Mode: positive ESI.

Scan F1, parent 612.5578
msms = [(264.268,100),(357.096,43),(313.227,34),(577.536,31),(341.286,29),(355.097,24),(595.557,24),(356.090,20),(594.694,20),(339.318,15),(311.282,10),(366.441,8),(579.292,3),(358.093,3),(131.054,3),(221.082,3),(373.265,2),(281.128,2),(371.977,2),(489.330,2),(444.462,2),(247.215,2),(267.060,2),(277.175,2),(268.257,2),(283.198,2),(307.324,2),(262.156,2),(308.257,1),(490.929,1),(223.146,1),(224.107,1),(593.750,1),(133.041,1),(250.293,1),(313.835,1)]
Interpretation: Ion formula probably C37H74NO5+. Elutes at 23.8 min.

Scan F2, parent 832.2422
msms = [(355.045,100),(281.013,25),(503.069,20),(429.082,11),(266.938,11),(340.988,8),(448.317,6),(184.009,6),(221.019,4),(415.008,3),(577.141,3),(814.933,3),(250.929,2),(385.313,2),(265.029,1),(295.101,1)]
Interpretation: Likely siloxane background ion. A better scan would help confirm this. Elutes at 24.1 min.

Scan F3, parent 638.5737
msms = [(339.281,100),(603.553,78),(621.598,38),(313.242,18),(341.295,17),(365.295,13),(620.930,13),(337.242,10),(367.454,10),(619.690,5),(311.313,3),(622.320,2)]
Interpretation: Ion formula C39H76NO5+; adduct and structure open. A better scan would help confirm this. Much of the strong signal is not assigned to this ion. Elutes at 23.8 min.

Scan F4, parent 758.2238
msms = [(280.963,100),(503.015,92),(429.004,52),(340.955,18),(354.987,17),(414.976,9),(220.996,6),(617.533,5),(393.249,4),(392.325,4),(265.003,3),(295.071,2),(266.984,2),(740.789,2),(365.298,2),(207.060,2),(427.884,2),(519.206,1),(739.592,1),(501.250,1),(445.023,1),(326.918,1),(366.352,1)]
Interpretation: Likely siloxane background ion. A better scan would help confirm this. Elutes at 23.7 min.

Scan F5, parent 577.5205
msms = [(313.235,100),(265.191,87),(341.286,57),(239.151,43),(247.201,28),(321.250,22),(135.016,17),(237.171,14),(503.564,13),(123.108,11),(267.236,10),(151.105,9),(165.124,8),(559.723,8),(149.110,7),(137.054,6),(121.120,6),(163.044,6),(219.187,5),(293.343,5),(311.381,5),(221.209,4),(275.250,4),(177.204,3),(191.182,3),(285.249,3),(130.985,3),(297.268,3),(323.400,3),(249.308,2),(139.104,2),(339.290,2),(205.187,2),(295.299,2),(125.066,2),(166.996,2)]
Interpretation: Ion formula C37H69O4+; adduct and structure open. A better scan would help confirm this. Much of the strong signal is not assigned to this ion. Elutes at 23.7 min.

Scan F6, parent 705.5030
msms = [(579.362,100,"C36H52O4P+ (C9H18 lost)"),(453.221,70,"C27H34O4P+"),(705.503,45,"C45H70O4P+ (precursor)"),(327.080,21,"C18H16O4P+"),(377.189,3),(251.048,3),(503.330,1)]
Interpretation: Ion formula probably C45H70O4P+. A better scan would help confirm this. Elutes at 24.2 min.
Structure candidates for C45H69O4P [M+H]+, most likely first: tris(4-nonylphenyl) phosphate, CCCCCCCCCc1ccc(OP(=O)(Oc2ccc(CCCCCCCCC)cc2)Oc2ccc(CCCCCCCCC)cc2)cc1, p=0.05 | tris(2-nonylphenyl) phosphate, CCCCCCCCCc1ccccc1OP(=O)(Oc1ccccc1CCCCCCCCC)Oc1ccccc1CCCCCCCCC, p=0.05 | something else, p=0.90

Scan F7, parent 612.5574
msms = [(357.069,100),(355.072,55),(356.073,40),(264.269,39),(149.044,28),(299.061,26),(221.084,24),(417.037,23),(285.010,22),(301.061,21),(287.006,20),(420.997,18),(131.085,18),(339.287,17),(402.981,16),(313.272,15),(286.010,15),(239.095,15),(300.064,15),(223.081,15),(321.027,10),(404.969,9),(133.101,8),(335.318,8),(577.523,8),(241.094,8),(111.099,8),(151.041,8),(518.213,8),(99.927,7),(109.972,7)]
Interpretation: Ion formula C37H74NO5+; adduct and structure open. A better scan would help confirm this. Elutes at 23.5 min.

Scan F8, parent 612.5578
msms = [(264.270,100,"C18H34N+"),(357.069,11),(355.070,6),(131.086,5,"C10H11+"),(356.072,5),(299.062,3),(149.045,3),(221.085,3),(239.096,3),(285.010,2),(287.008,2),(301.058,2),(119.086,2),(133.101,2),(594.584,2),(501.591,2),(264.291,1),(417.035,1),(266.286,1),(402.984,1),(241.093,1),(420.992,1),(543.965,1),(135.116,1),(450.191,1),(418.029,1),(300.064,1),(370.725,1),(184.074,1),(458.840,1)]
Interpretation: Ion formula probably C37H74NO5+. A better scan would help confirm this. Elutes at 23.8 min.

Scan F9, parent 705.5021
msms = [(579.362,100,"C36H52O4P+ (C9H18 lost)"),(453.221,65,"C27H34O4P+"),(705.503,42,"C45H70O4P+ (precursor)"),(327.080,19,"C18H16O4P+")]
Interpretation: Ion formula probably C45H70O4P+. A better scan would help confirm this. Elutes at 24.0 min.
Structure candidates for C45H69O4P [M+H]+, most likely first: tris(4-nonylphenyl) phosphate, CCCCCCCCCc1ccc(OP(=O)(Oc2ccc(CCCCCCCCC)cc2)Oc2ccc(CCCCCCCCC)cc2)cc1, p=0.05 | tris(2-nonylphenyl) phosphate, CCCCCCCCCc1ccccc1OP(=O)(Oc1ccccc1CCCCCCCCC)Oc1ccccc1CCCCCCCCC, p=0.05 | something else, p=0.90

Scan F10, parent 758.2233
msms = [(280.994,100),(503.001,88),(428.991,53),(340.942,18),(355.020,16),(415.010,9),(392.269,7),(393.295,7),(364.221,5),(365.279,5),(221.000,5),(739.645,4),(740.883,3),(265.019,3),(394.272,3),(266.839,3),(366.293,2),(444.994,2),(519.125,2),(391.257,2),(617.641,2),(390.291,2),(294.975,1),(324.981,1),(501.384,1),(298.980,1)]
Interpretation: Likely siloxane background ion. A better scan would help confirm this. Elutes at 23.5 min.

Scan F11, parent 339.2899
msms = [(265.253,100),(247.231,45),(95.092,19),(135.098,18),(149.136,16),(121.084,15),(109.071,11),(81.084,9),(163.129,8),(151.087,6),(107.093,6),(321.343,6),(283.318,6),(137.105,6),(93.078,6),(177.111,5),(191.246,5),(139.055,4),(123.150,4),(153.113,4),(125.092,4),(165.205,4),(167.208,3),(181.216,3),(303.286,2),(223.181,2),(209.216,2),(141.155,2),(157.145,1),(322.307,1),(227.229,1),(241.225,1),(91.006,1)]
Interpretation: Ion formula probably C21H39O3+. May be an in-source fragment. Much of the strong signal is not assigned to this ion. Elutes at 23.6 min.

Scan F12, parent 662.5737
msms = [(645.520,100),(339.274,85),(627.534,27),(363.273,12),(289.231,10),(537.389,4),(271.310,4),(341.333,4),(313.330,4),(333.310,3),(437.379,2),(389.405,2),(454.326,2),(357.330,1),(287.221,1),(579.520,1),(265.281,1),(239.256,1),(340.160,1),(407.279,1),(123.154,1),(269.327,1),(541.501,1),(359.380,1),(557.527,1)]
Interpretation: Ion formula probably C41H76NO5+. Much of the strong signal is not assigned to this ion. Elutes at 23.4 min.

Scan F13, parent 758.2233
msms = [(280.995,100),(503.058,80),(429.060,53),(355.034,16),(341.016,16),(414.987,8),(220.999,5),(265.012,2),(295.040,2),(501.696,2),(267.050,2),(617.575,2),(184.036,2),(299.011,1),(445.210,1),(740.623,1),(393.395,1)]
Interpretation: Likely siloxane background ion. A better scan would help confirm this. Elutes at 23.9 min.

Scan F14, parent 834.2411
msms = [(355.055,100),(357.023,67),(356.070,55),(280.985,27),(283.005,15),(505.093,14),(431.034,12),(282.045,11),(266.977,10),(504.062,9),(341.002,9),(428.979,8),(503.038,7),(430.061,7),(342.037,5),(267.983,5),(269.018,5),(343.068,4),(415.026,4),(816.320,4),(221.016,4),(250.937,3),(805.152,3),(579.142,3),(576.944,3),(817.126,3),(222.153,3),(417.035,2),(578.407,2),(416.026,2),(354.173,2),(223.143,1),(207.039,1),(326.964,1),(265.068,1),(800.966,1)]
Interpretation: Likely siloxane background ion. A better scan would help confirm this. Elutes at 23.9 min.

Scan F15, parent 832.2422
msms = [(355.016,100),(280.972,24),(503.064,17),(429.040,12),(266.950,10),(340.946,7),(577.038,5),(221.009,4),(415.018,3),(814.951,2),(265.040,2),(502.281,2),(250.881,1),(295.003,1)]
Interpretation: Likely siloxane background ion. A better scan would help confirm this. Elutes at 23.9 min.

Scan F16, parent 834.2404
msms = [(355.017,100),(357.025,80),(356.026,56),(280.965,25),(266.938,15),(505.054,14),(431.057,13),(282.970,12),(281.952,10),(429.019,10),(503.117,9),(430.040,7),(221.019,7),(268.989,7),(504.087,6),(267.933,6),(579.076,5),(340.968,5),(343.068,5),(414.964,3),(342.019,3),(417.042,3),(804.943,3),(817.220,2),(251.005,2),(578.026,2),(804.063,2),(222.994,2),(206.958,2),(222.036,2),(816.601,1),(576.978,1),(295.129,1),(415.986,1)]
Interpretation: Likely siloxane background ion. A better scan would help confirm this. Elutes at 23.8 min.

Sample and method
Source: Homo sapiens
Mass spectrometer: LTQ Orbitrap Velos
Treatment: mock infection
Strain: HEK293T-ACE2
Material: cells
Data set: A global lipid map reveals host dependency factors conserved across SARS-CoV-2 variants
